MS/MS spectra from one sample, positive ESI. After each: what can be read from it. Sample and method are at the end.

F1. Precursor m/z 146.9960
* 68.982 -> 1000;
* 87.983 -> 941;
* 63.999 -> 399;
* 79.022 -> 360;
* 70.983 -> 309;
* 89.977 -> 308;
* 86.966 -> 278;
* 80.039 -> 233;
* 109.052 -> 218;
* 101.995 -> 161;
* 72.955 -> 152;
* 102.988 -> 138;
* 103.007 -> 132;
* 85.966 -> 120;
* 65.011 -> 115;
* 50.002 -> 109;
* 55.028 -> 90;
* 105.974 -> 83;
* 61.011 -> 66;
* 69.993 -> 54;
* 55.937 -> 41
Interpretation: Likely inorganic or metal-containing ion. This scan alone may not settle the call. (p = 0.75). RT = 30 s

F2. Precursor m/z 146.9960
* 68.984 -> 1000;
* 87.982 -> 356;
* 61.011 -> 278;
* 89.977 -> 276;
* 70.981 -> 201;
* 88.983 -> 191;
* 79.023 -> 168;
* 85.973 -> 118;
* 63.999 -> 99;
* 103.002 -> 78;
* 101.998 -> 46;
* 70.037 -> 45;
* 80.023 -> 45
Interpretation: Likely inorganic or metal-containing ion. This scan alone may not settle the call. (p = 0.75). RT = 31 s

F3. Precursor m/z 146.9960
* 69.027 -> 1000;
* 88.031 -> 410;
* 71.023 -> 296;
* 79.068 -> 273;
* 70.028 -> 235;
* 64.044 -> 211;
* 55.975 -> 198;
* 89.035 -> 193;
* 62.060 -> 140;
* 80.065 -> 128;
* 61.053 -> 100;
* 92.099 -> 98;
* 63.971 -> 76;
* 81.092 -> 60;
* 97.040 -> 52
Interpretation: Likely inorganic or metal-containing ion. This scan alone may not settle the call. (p = 0.67). RT = 31 s

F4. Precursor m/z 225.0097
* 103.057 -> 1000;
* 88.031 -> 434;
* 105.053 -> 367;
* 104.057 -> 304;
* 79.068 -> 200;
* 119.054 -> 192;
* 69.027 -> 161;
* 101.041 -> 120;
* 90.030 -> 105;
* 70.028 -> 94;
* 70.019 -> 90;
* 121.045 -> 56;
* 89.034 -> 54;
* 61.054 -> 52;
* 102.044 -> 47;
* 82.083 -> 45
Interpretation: Low-mass fragments fit 70.028 C3H4NO+. Formula: undetermined. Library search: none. RT = 31 s

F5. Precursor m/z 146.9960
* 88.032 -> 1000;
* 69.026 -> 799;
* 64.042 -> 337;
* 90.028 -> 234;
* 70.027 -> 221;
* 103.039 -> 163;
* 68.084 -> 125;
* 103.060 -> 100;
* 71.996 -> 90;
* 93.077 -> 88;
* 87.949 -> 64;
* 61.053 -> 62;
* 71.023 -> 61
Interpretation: Likely inorganic or metal-containing ion. This scan alone may not settle the call. (p = 0.59). RT = 32 s

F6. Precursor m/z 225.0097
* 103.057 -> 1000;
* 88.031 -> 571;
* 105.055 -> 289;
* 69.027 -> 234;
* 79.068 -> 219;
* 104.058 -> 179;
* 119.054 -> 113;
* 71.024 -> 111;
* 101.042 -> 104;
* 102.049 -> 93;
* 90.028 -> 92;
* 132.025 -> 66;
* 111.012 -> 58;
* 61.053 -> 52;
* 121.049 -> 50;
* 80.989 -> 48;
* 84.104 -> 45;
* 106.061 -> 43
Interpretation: Low-mass fragments fit 71.024 C2H3N2O+. Formula: undetermined. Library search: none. RT = 32 s

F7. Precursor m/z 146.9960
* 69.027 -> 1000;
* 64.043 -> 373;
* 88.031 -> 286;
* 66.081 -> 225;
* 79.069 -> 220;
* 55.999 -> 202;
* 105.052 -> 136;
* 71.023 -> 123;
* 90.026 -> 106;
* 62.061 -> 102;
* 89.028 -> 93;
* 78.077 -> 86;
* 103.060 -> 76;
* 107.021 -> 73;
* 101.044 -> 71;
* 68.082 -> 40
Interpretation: Likely inorganic or metal-containing ion. This scan alone may not settle the call. (p = 0.62). RT = 32 s

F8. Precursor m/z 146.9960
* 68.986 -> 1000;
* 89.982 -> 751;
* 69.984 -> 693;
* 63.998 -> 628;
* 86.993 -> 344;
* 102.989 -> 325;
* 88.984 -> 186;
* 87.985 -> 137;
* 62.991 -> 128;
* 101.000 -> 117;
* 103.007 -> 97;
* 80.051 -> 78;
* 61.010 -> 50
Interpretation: Likely inorganic or metal-containing ion. This scan alone may not settle the call. (p = 0.62). RT = 32 s

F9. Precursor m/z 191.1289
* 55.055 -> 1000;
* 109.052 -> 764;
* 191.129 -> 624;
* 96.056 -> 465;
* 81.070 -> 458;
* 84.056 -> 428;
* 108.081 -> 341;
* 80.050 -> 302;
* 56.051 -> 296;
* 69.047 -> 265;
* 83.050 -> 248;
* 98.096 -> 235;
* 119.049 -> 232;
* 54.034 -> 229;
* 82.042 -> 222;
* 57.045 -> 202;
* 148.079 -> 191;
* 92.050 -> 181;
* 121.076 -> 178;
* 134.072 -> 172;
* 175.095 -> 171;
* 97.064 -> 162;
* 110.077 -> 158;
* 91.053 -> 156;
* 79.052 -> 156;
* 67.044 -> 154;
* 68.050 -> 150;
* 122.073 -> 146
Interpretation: Low-mass fragments fit 108.081 C7H10N+, 98.096 C6H12N+, 92.050 C6H6N+, 80.050 C5H6N+, 68.050 C4H6N+, 57.045 C2H5N2+, 56.051 C3H6N+, 55.055 C4H7+, 54.034 C3H4N+. Formula: undetermined. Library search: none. RT = 33 s

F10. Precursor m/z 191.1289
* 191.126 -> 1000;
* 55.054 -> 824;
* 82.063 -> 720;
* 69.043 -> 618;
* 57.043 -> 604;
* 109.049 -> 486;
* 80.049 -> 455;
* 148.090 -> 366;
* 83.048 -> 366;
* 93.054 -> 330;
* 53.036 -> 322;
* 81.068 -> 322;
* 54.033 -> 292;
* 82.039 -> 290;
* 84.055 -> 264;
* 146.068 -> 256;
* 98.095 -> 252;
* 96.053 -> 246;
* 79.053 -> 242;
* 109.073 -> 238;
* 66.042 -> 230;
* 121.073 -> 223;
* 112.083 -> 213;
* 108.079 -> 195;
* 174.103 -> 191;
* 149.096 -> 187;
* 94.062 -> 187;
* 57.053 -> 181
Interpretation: Neutral losses: NH3 to 174.103. Low-mass fragments fit 98.095 C6H12N+, 93.054 C3H9O3+, 84.055 C3H6N3+, 80.049 C5H6N+, 69.043 C3H5N2+, 55.054 C4H7+, 54.033 C3H4N+. Formula: undetermined. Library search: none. RT = 33 s

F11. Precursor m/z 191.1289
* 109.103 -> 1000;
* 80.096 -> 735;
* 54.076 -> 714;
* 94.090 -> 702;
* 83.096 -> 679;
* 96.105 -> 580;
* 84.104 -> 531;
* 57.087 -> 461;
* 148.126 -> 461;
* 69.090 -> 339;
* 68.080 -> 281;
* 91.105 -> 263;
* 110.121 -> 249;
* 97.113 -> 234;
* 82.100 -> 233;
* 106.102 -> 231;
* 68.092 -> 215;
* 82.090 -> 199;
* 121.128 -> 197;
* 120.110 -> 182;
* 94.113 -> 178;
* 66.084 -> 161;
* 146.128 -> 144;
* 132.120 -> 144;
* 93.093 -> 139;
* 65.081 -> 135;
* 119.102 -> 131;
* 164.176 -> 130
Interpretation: Formula: undetermined. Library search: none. RT = 34 s

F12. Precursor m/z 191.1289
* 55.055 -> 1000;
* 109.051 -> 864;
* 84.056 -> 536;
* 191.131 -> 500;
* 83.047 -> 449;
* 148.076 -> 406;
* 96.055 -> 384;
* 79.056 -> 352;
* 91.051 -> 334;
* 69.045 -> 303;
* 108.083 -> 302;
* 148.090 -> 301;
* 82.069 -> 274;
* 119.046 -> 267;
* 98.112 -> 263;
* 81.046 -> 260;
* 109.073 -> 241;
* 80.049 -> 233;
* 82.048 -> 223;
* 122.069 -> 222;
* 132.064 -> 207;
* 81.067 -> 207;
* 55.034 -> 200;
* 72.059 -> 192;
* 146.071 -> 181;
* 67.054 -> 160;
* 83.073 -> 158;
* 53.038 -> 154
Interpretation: Neutral losses: C2H7N to 146.071. Low-mass fragments fit 81.046 C4H5N2+, 80.049 C5H6N+, 69.045 C3H5N2+, 55.055 C4H7+. Formula: undetermined. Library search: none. RT = 34 s

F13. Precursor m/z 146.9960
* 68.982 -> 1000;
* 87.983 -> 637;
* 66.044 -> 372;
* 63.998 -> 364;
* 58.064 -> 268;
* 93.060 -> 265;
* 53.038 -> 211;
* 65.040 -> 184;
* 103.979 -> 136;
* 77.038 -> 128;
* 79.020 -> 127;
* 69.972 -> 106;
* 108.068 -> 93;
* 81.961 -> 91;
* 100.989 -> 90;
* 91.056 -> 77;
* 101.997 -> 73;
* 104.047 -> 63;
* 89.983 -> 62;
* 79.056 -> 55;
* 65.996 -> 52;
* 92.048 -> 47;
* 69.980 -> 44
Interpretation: Likely inorganic or metal-containing ion. This scan alone may not settle the call. (p = 0.72). RT = 35 s

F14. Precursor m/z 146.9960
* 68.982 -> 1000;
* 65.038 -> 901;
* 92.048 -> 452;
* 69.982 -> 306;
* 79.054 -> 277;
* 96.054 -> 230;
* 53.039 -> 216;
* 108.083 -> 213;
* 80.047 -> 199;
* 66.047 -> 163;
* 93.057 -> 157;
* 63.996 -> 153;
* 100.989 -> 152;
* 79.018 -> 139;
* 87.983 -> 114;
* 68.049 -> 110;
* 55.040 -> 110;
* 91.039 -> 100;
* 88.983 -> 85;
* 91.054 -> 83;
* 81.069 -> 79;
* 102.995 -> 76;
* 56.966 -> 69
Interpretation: Likely inorganic or metal-containing ion. This scan alone may not settle the call. (p = 0.58). RT = 35 s

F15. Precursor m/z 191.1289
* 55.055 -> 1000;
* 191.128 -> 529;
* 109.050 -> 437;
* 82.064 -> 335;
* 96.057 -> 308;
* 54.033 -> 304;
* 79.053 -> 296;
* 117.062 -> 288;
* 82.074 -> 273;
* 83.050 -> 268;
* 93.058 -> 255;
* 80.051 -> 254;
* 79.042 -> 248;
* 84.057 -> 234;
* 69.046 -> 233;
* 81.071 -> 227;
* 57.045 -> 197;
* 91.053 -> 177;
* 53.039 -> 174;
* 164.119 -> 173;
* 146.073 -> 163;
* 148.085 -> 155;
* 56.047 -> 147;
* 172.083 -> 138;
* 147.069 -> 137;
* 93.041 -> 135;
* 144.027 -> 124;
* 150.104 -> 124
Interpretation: Neutral losses: HCN to 164.119, C2H7N to 146.073. Low-mass fragments fit 57.045 C2H5N2+, 55.055 C4H7+, 54.033 C3H4N+. Formula candidates: C10H15N4+ 0.15. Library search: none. RT = 35 s

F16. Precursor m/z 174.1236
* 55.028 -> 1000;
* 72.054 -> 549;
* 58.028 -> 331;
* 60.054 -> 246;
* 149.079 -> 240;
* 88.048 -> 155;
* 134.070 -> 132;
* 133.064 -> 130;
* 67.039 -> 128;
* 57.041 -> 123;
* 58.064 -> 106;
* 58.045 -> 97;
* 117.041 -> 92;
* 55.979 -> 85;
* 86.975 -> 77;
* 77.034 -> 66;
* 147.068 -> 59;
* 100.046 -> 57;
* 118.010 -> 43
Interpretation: Composition C7H16N3O2+; not identified further. This scan alone may not settle the call. Some main peaks are unassigned, so the spectrum may be mixed. RT = 35 s

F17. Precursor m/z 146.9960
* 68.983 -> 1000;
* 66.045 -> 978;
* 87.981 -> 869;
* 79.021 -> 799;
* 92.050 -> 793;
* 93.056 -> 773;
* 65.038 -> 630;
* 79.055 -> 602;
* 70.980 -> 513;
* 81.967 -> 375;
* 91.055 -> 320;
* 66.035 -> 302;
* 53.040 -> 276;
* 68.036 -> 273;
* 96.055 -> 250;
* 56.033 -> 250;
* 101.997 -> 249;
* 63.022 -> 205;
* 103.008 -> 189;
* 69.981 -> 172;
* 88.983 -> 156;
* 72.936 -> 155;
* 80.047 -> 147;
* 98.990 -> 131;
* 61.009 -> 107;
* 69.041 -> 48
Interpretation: Likely inorganic or metal-containing ion. This scan alone may not settle the call. (p = 0.69). RT = 36 s

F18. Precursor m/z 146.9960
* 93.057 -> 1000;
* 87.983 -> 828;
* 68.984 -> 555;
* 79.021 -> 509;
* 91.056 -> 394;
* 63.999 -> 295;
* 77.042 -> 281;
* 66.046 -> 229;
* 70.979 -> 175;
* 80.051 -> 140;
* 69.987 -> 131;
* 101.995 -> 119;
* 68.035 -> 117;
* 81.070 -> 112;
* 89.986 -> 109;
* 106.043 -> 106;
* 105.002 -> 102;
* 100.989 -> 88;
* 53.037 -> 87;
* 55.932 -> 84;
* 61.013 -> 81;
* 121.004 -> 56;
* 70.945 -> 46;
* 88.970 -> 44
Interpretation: Likely inorganic or metal-containing ion. This scan alone may not settle the call. (p = 0.59). RT = 36 s

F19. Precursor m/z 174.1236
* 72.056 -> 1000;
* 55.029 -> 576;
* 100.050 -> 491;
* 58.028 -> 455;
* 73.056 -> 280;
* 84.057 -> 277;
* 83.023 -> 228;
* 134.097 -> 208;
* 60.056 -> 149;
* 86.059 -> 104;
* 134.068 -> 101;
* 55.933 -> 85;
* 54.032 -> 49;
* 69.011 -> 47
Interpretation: Likely formula C7H15N3O2 ([M+H]+, ion C7H16N3O2+). (p = 0.87). RT = 36 s.
Peak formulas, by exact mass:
- 55.029: C2H3N2+
- 58.028: C2H4NO+
- 83.023: C3H3N2O+
- 86.059: C4H8NO+
- 100.050: C3H6N3O+
Structure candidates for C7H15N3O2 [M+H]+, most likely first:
- butyl 2-(diaminomethylideneamino)acetate, CCCCOC(=O)CN=C(N)N, p=29%
- tert-butyl 2-(diaminomethylideneamino)acetate, CC(C)(C)OC(=O)CN=C(N)N, p=29%
- none of these, p=42%

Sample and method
Species named by the depositors: Marine sponges, algae and tunicates
Study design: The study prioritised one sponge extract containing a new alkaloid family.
This injection: method: UPLC-QTOF MS/MS, Agilent 6545; material: marine sponge n-BuOH extract; extract: n-BuOH partition of EtOH extract
Data set: Marine Specimens Lab
MassIVE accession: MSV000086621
